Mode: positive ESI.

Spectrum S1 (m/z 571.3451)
70.065 999 C4H8N+
74.060 288 C3H8NO+
86.096 760 C5H12N+
133.061 251 C4H9N2O3+
196.144 255 C10H18N3O+
197.129 183 C10H17N2O2+
214.155 323 C10H20N3O2+
229.155 976 C11H21N2O3+
242.150 213 C11H20N3O3+
326.170 208 C15H24N3O5+
Assignment: Ion C26H47N6O8+, likely [M+H]+ of C26H46N6O8; structure open. Retention 3.3 min.

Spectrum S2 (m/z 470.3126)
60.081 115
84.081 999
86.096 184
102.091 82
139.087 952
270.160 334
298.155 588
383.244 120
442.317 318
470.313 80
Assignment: Losses from the precursor: CO to 442.317. By mass alone: 139.087 C7H11N2O+, 102.091 C5H12NO+, 86.096 C5H12N+, 84.081 C5H10N+, 60.081 C3H10N+. Possible markers: 86.096 (leucine or isoleucine immonium), 84.081 (lysine or pipecolate immonium). Tentative formulas, best first: C26H40N5O3+ 0.40. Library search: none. Retention 3.4 min.

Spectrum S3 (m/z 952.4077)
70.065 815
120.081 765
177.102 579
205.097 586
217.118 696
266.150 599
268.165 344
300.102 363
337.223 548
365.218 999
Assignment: By mass alone: 120.081 C8H10N+, 70.065 C4H8N+. Possible markers: 120.081 (phenylalanine immonium), 70.065 (proline immonium). No confident formula. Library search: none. Retention 3.4 min.

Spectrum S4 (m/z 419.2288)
86.096 247 C5H12N+
130.065 266 C9H8N+
141.102 109 C7H13N2O+
159.092 635 C10H11N2+
170.060 294 C11H8NO+
187.087 407 C11H11N2O+
200.143 370 C14H18N+
227.154 272 C15H19N2+
255.149 720 C16H19N2O+
272.176 999 C16H22N3O+
Assignment: Tentatively CCC(C)C(NC(=O)C(N)Cc1c[nH]c2ccccc12)C(=O)NC(C(=O)O)C(C)O or a related isomer (C21H30N4O5, [M+H]+). Retention 3.2 min.

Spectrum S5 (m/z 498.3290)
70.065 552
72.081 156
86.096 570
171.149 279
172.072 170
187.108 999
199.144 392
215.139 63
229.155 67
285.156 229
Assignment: By mass alone: 172.072 C6H10N3O3+, 171.149 C9H19N2O+, 86.096 C5H12N+, 72.081 C4H10N+, 70.065 C4H8N+. Possible markers: 86.096 (leucine or isoleucine immonium), 70.065 (proline immonium). Tentative formulas, best first: C24H44N5O6+ 0.25. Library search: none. Retention 3.1 min.

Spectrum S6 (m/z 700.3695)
70.065 276 C4H8N+
72.081 158 C4H10N+
86.096 47 C5H12N+
127.087 60 C6H11N2O+
155.081 250 C7H11N2O2+
247.111 999
248.114 47
252.134 52 C12H18N3O3+
304.132 343
401.185 351
Assignment: Ion C31H54N7O9S+, likely [M+H]+ of C31H53N7O9S; structure open. Retention 3.3 min.
Ranked candidates for C31H53N7O9S [M+H]+: 16% CSCCC(NC(=O)C1CCCN1C(=O)CNC(=O)C1CCCN1C(=O)C(NC(=O)C(NC(=O)C(N)C(C)C)C(C)O)C(C)C)C(=O)O (in silico); 84% not listed

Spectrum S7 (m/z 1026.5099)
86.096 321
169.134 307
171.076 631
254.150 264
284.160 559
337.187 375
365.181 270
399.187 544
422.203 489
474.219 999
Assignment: By mass alone: 171.076 C7H11N2O3+, 169.134 C9H17N2O+, 86.096 C5H12N+. Possible markers: 86.096 (leucine or isoleucine immonium). No confident formula. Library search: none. Retention 3.3 min.

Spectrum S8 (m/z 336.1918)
75.055 118 C2H7N2O+
86.096 220 C5H12N+
120.081 296 C8H10N+
143.118 999 C7H15N2O+
144.122 30
166.086 182 C9H12NO2+
171.113 54 C8H15N2O2+
Assignment: Tentatively Gly-Leu-Phe, CC(C)CC(NC(=O)CN)C(=O)NC(Cc1ccccc1)C(=O)O or a related isomer (C17H25N3O4, [M+H]+). Retention 3.4 min.
Ranked candidates for C17H25N3O4 [M+H]+: 22% Gly-Ile-Phe, CCC(C)C(NC(=O)CN)C(=O)NC(Cc1ccccc1)C(=O)O; 19% Gly-Leu-Phe, CC(C)CC(NC(=O)CN)C(=O)NC(Cc1ccccc1)C(=O)O; 59% not listed

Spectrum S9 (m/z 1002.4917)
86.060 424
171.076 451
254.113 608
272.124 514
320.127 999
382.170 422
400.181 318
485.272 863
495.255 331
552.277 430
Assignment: By mass alone: 171.076 C7H11N2O3+, 86.060 C4H8NO+. No confident formula. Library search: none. Retention 3.3 min.

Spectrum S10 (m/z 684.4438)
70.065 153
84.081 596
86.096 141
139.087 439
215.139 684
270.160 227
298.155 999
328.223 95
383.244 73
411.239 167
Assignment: By mass alone: 139.087 C7H11N2O+, 86.096 C5H12N+, 84.081 C5H10N+, 70.065 C4H8N+. Possible markers: 84.081 (lysine or pipecolate immonium), 70.065 (proline immonium). Tentative formulas, best first: C35H62N3O10+ 0.33. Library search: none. Retention 3.4 min.

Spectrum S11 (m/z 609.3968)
70.065 428 C4H8N+
86.096 142 C5H12N+
169.134 385 C9H17N2O+
187.108 999 C8H15N2O3+
197.128 218 C10H17N2O2+
199.180 127 C11H23N2O+
211.144 37
227.175 277 C12H23N2O2+
310.212 39
324.228 99 C17H30N3O3+
Assignment: Tentatively CCC(C)C(N)C(=O)NC(CC(C)C)C(=O)N1CCCC1C(=O)NC(C(=O)N1CCCC1C(=O)NC(C)C(=O)O)C(C)C or a related isomer (C30H52N6O7, [M+H]+). Retention 3.4 min.
Ranked candidates for C30H52N6O7 [M+H]+: 18% CCC(C)C(N)C(=O)NC(CC(C)C)C(=O)N1CCCC1C(=O)NC(C(=O)N1CCCC1C(=O)NC(C)C(=O)O)C(C)C; 3% CC(C)CC(N)C(=O)NC(CC(C)C)C(=O)N1CCCC1C(=O)NC(C(=O)N1CCCC1C(=O)NC(C)C(=O)O)C(C)C (in silico); 79% not listed

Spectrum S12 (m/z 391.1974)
70.065 165 C4H8N+
72.081 122 C4H10N+
86.096 190 C5H12N+
136.076 65 C8H10NO+
159.113 810 C7H15N2O2+
187.108 77 C8H15N2O3+
188.071 999 C11H10NO2+
189.074 60
205.097 214 C11H13N2O2+
229.155 135 C11H21N2O3+
Assignment: Tentatively CC(C)C(NC(=O)C(N)CO)C(=O)NC(Cc1c[nH]c2ccccc12)C(=O)O or a related isomer (C19H26N4O5, [M+H]+). Retention 3.2 min.
Ranked candidates for C19H26N4O5 [M+H]+: 21% CC(C)C(N)C(=O)NC(CO)C(=O)NC(Cc1c[nH]c2ccccc12)C(=O)O; 3% CC(C)C(NC(=O)C(N)CO)C(=O)NC(Cc1c[nH]c2ccccc12)C(=O)O; 76% not listed

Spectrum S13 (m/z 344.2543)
70.065 37
72.081 327 C4H10N+
86.096 999 C5H12N+
132.102 32
185.165 619 C10H21N2O+
199.181 45 C11H23N2O+
213.159 93 C11H21N2O2+
231.170 105 C11H23N2O3+
Assignment: Tentatively Val-Leu-Ile, CCC(C)C(NC(=O)C(CC(C)C)NC(=O)C(N)C(C)C)C(=O)O or a related isomer (C17H33N3O4, [M+H]+). Retention 3.4 min.
Ranked candidates for C17H33N3O4 [M+H]+: 6% Val-Ile-Ile, CCC(C)C(NC(=O)C(NC(=O)C(N)C(C)C)C(C)CC)C(=O)O; 4% Val-Ile-Leu, CCC(C)C(NC(=O)C(N)C(C)C)C(=O)NC(CC(C)C)C(=O)O; 3% Val-Leu-Ile, CCC(C)C(NC(=O)C(CC(C)C)NC(=O)C(N)C(C)C)C(=O)O; 87% not listed

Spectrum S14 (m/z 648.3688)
308.158 68
335.204 64 C12H27N6O5+
379.194 44 C13H27N6O7+
478.264 249
531.326 328 C25H44N6NaO5+
532.328 45
559.323 52
577.332 776 C26H46N6NaO7+ loss of C3H5NO
578.335 108
648.368 999 C29H51N7NaO8+ precursor
Assignment: Ion C29H51N7NaO8+, likely [M+Na]+ of C29H51N7O8; structure open. Retention 3.2 min.

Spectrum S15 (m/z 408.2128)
84.044 56 C4H6NO+
86.096 465 C5H12N+
102.055 115 C4H8NO2+
120.081 513 C8H10N+
129.066 173 C5H9N2O2+
166.086 554 C9H12NO2+
170.117 51 C9H16NO2+
197.128 496 C10H17N2O2+
215.139 999 C10H19N2O3+
216.142 33
Assignment: Tentatively Glu-Ile-Phe, CCC(C)C(NC(=O)C(N)CCC(=O)O)C(=O)NC(Cc1ccccc1)C(=O)O or a related isomer (C20H29N3O6, [M+H]+). Retention 3.3 min.
Ranked candidates for C20H29N3O6 [M+H]+: 30% Glu-Leu-Phe, CC(C)CC(NC(=O)C(N)CCC(=O)O)C(=O)NC(Cc1ccccc1)C(=O)O; 28% Glu-Ile-Phe, CCC(C)C(NC(=O)C(N)CCC(=O)O)C(=O)NC(Cc1ccccc1)C(=O)O; 42% not listed

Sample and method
Organism listed for the study: Mammalia
MS platform: Q Exactive
Preparation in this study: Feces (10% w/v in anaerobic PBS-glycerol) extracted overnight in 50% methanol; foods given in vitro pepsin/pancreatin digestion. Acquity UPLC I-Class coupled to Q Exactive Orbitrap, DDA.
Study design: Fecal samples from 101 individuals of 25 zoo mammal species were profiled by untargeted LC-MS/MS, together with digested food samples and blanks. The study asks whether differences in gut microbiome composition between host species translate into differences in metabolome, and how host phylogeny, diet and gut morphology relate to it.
Method: LC-MS/MS, Q Exactive, DDA
Extract: 50% methanol
Material: in vitro digested food
Title: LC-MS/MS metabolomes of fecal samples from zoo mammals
Tags: Feces
Repository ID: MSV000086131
